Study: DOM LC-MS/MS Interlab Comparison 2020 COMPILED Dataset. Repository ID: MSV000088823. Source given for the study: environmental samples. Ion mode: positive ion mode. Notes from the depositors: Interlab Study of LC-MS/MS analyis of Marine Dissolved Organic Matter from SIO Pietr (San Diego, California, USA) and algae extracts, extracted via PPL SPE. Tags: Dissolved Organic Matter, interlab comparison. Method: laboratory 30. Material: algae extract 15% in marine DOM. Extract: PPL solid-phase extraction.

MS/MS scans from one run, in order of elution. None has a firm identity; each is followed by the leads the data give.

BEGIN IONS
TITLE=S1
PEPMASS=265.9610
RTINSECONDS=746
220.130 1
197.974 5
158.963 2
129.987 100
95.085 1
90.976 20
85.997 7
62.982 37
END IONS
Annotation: Reads as inorganic or metal-containing ion. (p = 0.80)

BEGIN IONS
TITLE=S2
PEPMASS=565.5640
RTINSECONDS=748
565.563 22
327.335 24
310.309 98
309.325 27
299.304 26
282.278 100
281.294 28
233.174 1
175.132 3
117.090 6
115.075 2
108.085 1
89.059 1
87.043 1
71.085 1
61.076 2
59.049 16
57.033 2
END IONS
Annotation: [M+H]+ of C36H72N2O2; probably N-[2-(hexadecanoylamino)ethyl]octadecanamide, CCCCCCCCCCCCCCCCCC(=O)NCCNC(=O)CCCCCCCCCCCCCCC or a near isomer. Likely class: Fatty Acyls. (p = 0.73).
Assigned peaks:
- 565.563 precursor
- 327.335 C20H43N2O+
- 310.309 C20H40NO+
- 309.325 C20H41N2+
- 299.304 C18H39N2O+
- 282.278 C18H36NO+
- 281.294 C18H37N2+
- 117.090 C6H13O2+
- 59.049 C3H7O+
Candidates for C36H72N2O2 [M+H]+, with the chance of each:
- N-[2-(hexadecanoylamino)ethyl]octadecanamide, CCCCCCCCCCCCCCCCCC(=O)NCCNC(=O)CCCCCCCCCCCCCCC, p=0.73
- not listed, p=0.27

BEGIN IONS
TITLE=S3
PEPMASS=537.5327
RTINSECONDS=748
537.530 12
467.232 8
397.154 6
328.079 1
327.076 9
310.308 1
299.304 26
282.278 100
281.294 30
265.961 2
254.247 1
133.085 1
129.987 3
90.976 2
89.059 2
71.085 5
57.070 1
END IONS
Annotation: [M+H]+ of C34H68N2O2; probably N-[2-(hexadecanoylamino)ethyl]hexadecanamide, CCCCCCCCCCCCCCCC(=O)NCCNC(=O)CCCCCCCCCCCCCCC or a near isomer. Likely class: Fatty Acyls. (p = 0.71).
Assigned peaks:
- 537.530 precursor
- 299.304 C18H39N2O+
- 282.278 C18H36NO+
- 281.294 C18H37N2+
- 71.085 C5H11+
Candidates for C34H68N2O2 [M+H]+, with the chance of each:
- N-[2-(hexadecanoylamino)ethyl]hexadecanamide, CCCCCCCCCCCCCCCC(=O)NCCNC(=O)CCCCCCCCCCCCCCC, p=0.71
- 2-hexyl-N-[2-(2-hexyldecanoylamino)ethyl]decanamide, CCCCCCCCC(CCCCCC)C(=O)NCCNC(=O)C(CCCCCC)CCCCCCCC, p=0.04
- not listed, p=0.25

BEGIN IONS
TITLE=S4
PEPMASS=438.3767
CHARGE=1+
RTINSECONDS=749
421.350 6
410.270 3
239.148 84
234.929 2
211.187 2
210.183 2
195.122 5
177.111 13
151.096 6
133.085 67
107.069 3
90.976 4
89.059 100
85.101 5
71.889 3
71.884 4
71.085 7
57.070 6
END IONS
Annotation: C23H52NO6+; most likely C23H48O6 as [M+NH4]+. No structure assigned. Likely class: Organooxygen compounds. (p = 0.89).
Assigned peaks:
- 421.350 C23H49O6+ (loss of NH3)
- 239.148 C10H23O6+
- 195.122 C8H19O5+
- 151.096 C6H15O4+
- 85.101 C6H13+
- 71.085 C5H11+
- 57.070 C4H9+
Candidates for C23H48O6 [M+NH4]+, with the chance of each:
- 2-[2-[2-[2-(2-tridecoxyethoxy)ethoxy]ethoxy]ethoxy]ethanol, CCCCCCCCCCCCCOCCOCCOCCOCCOCCO, p=0.20
- CCCCCCCCCCCC(C)OCCOCCOCCOCCOCCO (in silico), p=0.11
- not listed, p=0.69

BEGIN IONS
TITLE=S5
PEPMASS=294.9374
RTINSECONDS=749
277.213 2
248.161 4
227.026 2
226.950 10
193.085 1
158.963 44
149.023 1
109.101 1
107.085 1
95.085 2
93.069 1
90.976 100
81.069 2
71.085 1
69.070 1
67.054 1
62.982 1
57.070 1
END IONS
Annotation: Reads as inorganic or metal-containing ion. (p = 0.80)

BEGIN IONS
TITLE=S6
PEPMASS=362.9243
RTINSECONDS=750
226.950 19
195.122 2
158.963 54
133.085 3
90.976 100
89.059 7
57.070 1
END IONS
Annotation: Reads as salt cluster ion (C5H5O10Na6+). (p = 0.94)

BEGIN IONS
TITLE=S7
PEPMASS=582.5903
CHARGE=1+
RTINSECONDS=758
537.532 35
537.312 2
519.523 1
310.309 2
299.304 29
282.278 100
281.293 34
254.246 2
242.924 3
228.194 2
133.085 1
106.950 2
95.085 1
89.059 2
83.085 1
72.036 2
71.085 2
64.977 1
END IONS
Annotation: Tentatively N-[2-(hexadecanoylamino)ethyl]octadecanamide, CCCCCCCCCCCCCCCCCC(=O)NCCNC(=O)CCCCCCCCCCCCCCC or a related isomer (C36H72N2O2, [M+NH4]+). (p = 0.64).
Assigned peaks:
- 537.532 C34H69N2O2+ (loss of C2H7N)
- 299.304 C18H39N2O+
- 282.278 C18H36NO+
- 281.293 C18H37N2+
Candidates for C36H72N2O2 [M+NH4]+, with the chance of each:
- N-[2-(hexadecanoylamino)ethyl]octadecanamide, CCCCCCCCCCCCCCCCCC(=O)NCCNC(=O)CCCCCCCCCCCCCCC, p=0.64
- not listed, p=0.36

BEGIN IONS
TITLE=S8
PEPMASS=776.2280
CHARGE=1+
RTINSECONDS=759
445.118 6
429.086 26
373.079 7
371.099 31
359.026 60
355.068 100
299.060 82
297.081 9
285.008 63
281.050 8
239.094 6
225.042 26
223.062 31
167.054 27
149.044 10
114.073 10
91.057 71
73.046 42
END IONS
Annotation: Reads as siloxane background ion. (p = 0.95)

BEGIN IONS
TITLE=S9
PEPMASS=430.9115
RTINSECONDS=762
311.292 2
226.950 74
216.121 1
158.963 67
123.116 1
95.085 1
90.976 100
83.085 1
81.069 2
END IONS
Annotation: Reads as salt cluster ion (C6H6O12Na7+). (p = 0.84)

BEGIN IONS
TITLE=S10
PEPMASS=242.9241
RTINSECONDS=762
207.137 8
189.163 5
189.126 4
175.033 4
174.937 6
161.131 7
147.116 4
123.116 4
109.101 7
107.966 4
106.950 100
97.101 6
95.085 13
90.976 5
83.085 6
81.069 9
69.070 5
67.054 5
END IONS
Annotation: Reads as salt cluster ion (C3H3O6Na3K+). (p = 0.92)

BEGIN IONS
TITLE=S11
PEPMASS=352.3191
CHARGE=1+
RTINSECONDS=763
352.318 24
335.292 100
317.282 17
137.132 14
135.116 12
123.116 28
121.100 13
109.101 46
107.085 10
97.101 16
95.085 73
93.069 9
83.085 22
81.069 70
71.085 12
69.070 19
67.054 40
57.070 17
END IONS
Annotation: Tentatively the lipid FA 22:3 (C22H38O2, [M+NH4]+). (p = 0.51).
Assigned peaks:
- 352.318 precursor
- 335.292 C22H39O2+ (loss of NH3)
- 317.282 C22H37O+ (loss of H2O + NH3)
- 137.132 C10H17+
- 135.116 C10H15+
- 123.116 C9H15+
- 121.100 C9H13+
- 109.101 C8H13+
- 107.085 C8H11+
- 97.101 C7H13+
- 95.085 C7H11+
- 93.069 C7H9+
- 83.085 C6H11+
- 81.069 C6H9+
- 71.085 C5H11+
- 69.070 C5H9+
- 67.054 C5H7+
- 57.070 C4H9+

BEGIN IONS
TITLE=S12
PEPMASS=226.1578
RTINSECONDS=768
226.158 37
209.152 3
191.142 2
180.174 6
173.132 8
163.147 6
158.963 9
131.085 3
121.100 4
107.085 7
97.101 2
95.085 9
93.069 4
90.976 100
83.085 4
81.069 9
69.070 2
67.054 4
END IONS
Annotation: By mass alone: 173.132 C13H17+, 107.085 C8H11+, 95.085 C7H11+, 81.069 C6H9+.

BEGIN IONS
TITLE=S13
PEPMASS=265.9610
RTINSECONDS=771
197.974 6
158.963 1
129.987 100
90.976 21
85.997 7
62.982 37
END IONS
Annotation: Reads as inorganic or metal-containing ion. (p = 0.80)

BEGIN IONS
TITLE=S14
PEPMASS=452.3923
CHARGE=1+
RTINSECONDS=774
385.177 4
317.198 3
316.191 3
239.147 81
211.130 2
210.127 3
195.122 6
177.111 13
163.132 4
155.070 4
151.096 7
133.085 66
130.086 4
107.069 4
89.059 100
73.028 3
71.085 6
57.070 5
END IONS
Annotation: [M+NH4]+ of C24H50O6; probably CCCCCCCCCCCCCCOCCOCCOCCOCCOCCO or a near isomer. Likely class: Organooxygen compounds. (p = 0.74).
Assigned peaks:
- 239.147 C10H23O6+
- 195.122 C8H19O5+
- 151.096 C6H15O4+
- 71.085 C5H11+
- 57.070 C4H9+
Candidates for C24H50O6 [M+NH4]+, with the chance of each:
- CCCCCCCCCCCCCCOCCOCCOCCOCCOCCO, p=0.74
- not listed, p=0.26

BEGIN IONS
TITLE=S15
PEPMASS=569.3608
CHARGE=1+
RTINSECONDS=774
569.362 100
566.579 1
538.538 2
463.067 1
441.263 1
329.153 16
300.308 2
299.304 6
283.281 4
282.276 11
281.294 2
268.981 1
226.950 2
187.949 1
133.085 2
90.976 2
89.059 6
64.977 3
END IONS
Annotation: Tentative composition C30H58KO5S+. This ion alone may not settle the call.
